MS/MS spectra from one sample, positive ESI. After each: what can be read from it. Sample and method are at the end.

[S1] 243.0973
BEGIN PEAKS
225.158[4.1]
152.142[5.9]
141.103[10.2]
128.053[8.8]
127.050[100.0] <C5H7N2O2+>
113.108[5.0] <C6H13N2+>
112.048[4.4]
110.023[15.5] <C5H4NO2+>
109.039[6.6] <C5H5N2O+>
101.009[4.4]
99.044[5.1] <C5H7O2+>
86.097[4.8] <C5H12N+>
END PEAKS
Likely 5-Methyl-3-deoxyuridine, Cc1cn(C2OC(CO)CC2O)c(=O)[nH]c1=O or a close isomer (C10H14N2O5, [M+H]+). Likely class: Pyrimidine nucleosides. Elutes at 41 s.
Chance of each structure for C10H14N2O5 [M+H]+: 0.30 Thymidine, Cc1cn(C2CC(O)C(CO)O2)c(=O)[nH]c1=O; 0.12 Cc1cn(C2CCOC(CO)O2)c(=O)[nH]c1=O; 0.06 5-Methyl-3-deoxyuridine, Cc1cn(C2OC(CO)CC2O)c(=O)[nH]c1=O; 0.04 Cc1cn(C2OCC(O)C2CO)c(=O)nc1O; 0.03 COC1CC(O)C(n2cc(C)c(=O)[nH]c2=O)O1; 0.45 none of these

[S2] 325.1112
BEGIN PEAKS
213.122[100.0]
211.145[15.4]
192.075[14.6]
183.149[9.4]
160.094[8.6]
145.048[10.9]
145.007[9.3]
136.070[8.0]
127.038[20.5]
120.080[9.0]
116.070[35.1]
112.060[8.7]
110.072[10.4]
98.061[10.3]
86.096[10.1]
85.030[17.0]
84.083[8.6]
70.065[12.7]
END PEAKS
Mass differences fit C6H12O6 to 145.048. Small ions: 120.080 C8H10N+, 116.070 C5H10NO2+, 86.096 C5H12N+, 70.065 C4H8N+. Elutes at 49 s.

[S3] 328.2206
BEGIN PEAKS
296.090[19.6]
230.156[8.6]
215.134[9.5]
214.125[12.9]
213.124[13.5] <C10H17N2O3+>
212.101[9.1] <C9H14N3O3+>
187.143[52.8] <C9H19N2O2+>
185.164[50.7] <C10H21N2O+>
142.125[12.5]
136.076[7.9] <C8H10NO+>
120.080[12.8] <C8H10N+>
119.051[8.4]
116.071[100.0] <C5H10NO2+>
112.051[8.2] <C4H6N3O+>
87.100[11.2]
86.097[80.1] <C5H12N+>
72.082[26.6] <C4H10N+>
70.064[10.2] <C4H8N+>
END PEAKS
[M+H]+ of C16H29N3O4; a weak lead is Leu-Val-Pro, CC(C)CC(N)C(=O)NC(C(=O)N1CCCC1C(=O)O)C(C)C or something close to it. Elutes at 113 s.
Chance of each structure for C16H29N3O4 [M+H]+: 0.07 Leu-Val-Pro, CC(C)CC(N)C(=O)NC(C(=O)N1CCCC1C(=O)O)C(C)C; 0.06 Ile-Val-Pro, CCC(C)C(N)C(=O)NC(C(=O)N1CCCC1C(=O)O)C(C)C; 0.87 none of these

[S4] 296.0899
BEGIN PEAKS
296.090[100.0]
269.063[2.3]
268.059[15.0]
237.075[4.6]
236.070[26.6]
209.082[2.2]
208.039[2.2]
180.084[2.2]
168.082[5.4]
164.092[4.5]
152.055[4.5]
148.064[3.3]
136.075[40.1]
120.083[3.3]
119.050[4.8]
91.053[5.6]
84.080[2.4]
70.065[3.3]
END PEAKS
Likely metal adduct ion. Elutes at 124 s.

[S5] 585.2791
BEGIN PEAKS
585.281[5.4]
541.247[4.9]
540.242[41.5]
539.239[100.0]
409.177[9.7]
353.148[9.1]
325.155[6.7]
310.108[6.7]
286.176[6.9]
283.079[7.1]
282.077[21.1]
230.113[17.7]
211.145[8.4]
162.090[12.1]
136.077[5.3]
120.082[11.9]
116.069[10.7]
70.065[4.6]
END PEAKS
Mass differences fit C2H6O to 539.239. Small ions: 136.077 C8H10NO+, 120.082 C8H10N+. Elutes at 190 s.

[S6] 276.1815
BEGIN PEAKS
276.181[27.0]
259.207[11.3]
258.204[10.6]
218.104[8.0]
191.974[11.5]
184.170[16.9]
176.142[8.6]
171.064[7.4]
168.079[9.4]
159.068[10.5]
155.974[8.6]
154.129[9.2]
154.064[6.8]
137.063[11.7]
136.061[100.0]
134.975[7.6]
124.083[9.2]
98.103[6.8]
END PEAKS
Unassigned. Elutes at 234 s.

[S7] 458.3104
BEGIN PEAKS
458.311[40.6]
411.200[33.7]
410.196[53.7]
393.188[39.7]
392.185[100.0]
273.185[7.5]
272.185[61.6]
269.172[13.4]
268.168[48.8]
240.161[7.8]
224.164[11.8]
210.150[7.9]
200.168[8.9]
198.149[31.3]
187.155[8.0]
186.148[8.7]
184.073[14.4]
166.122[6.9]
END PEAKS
No annotation. Elutes at 391 s.

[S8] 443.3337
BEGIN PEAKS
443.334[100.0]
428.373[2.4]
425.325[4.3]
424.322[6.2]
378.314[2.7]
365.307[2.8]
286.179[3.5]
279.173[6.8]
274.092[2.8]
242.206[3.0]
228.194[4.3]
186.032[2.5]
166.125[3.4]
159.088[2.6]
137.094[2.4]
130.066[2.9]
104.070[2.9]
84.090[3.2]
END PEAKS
Mass differences fit H2O to 425.325. Small ions: 130.066 C9H8N+, 104.070 C4H10NO2+. Elutes at 470 s.

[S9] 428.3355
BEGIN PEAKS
428.338[47.2] <C24H46NO5+ precursor>
300.218[8.6] <C16H30NO4+>
286.200[68.0] <C15H28NO4+>
268.193[13.4]
242.209[9.0]
238.180[8.9] <C14H24NO2+>
229.198[12.5]
228.195[100.0] <C13H26NO2+>
214.180[16.8] <C12H24NO2+>
212.164[39.0] <C12H22NO2+>
210.188[10.0]
200.165[9.3] <C11H22NO2+>
168.138[11.6] <C10H18NO+>
156.174[11.5] <C10H22N+>
154.123[20.2] <C9H16NO+>
138.129[12.9]
96.083[9.3]
86.064[12.5]
END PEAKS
Ion formula probably C24H46NO5+. Elutes at 497 s.

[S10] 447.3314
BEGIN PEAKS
336.117[7.1]
335.112[29.7]
334.106[9.7]
307.079[7.6]
172.141[11.3]
171.137[100.0] <C10H19O2+>
END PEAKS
Tentatively Tetraethylene glycol di(2-ethylhexanoate), CCCCC(CC)C(=O)OCCOCCOCCOCCOC(=O)C(CC)CCCC (C24H46O7, [M+H]+). Likely class: Fatty Acyls. Elutes at 508 s.
Chance of each structure for C24H46O7 [M+H]+: 0.52 Tetraethylene glycol di(2-ethylhexanoate), CCCCC(CC)C(=O)OCCOCCOCCOCCOC(=O)C(CC)CCCC; 0.15 2-[2-[2-(2-octanoyloxyethoxy)ethoxy]ethoxy]ethyl octanoate, CCCCCCCC(=O)OCCOCCOCCOCCOC(=O)CCCCCCC; 0.05 CCCCCCCCCCCCCCCCCC(=O)OC1OC(CO)C(O)C(O)C1O; 0.28 none of these

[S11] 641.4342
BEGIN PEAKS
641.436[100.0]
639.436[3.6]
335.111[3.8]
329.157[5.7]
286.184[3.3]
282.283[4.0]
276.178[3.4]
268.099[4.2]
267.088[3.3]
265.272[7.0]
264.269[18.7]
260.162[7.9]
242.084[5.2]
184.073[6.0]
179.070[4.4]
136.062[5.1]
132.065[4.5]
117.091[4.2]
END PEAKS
Small ions: 132.065 C5H10NO3+, 117.091 C6H13O2+. Elutes at 518 s.

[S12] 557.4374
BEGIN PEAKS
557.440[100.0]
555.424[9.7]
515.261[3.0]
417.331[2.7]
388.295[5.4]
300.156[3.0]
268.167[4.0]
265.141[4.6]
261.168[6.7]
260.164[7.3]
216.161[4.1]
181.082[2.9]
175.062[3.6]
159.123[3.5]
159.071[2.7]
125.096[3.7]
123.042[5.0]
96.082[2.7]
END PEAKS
Small ions: 159.123 C6H15N4O+, 125.096 C8H13O+, 96.082 C6H10N+. Elutes at 605 s.

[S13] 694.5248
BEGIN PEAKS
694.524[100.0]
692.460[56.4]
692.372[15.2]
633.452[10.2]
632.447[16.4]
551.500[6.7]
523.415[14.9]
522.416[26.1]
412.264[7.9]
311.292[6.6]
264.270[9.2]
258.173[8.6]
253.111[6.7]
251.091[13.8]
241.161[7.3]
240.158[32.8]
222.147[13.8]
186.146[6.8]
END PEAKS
No confident match or formula. Elutes at 611 s.

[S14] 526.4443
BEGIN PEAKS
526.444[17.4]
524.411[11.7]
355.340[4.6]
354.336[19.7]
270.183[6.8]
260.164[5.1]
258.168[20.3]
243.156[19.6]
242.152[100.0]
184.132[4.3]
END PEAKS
Ranked ion formulas (unconfirmed): C31H60NO5+ (74% of fragment height). If C31H60NO5+: fragments: 354.336 C22H44NO2+, 270.183 C18H24NO+, 260.164 C16H22NO2+, 258.168 C13H24NO4+, 242.152 C16H20NO+, 184.132 C10H18NO2+. Elutes at 614 s.

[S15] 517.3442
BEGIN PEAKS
515.447[4.6]
515.393[5.1]
420.240[9.0]
419.233[15.8] <C24H36O4P+>
364.175[15.4]
363.171[85.5] <C20H28O4P+>
308.114[6.8]
307.108[49.8] <C16H20O4P+>
261.166[8.0]
260.163[100.0]
259.151[5.0]
258.150[10.1]
251.046[21.5]
END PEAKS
C31H50O4P+; most likely C31H49O4P as [M+H]+. No structure assigned. Likely class: Organic phosphoric acids and derivatives. A better scan would help confirm this. Elutes at 620 s.
Chance of each structure for C31H49O4P [M+H]+: 0.11 CC(C)OP(=O)(Oc1ccc(C(C)(C)C)cc1C(C)(C)C)Oc1ccc(C(C)(C)C)cc1C(C)(C)C (in silico); 0.05 CCCOP(=O)(Oc1ccc(C(C)(C)C)cc1C(C)(C)C)Oc1ccc(C(C)(C)C)cc1C(C)(C)C (in silico); 0.84 none of these

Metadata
Source: Pseudomonas aeruginosa
Instrument: impact
Sample: strain: PAO1; porcine gastric mucin % w/v: 0.5; time: 72 h; setting: static 24-well plate, 37 C; medium: Soothill artificial sputum medium
Study: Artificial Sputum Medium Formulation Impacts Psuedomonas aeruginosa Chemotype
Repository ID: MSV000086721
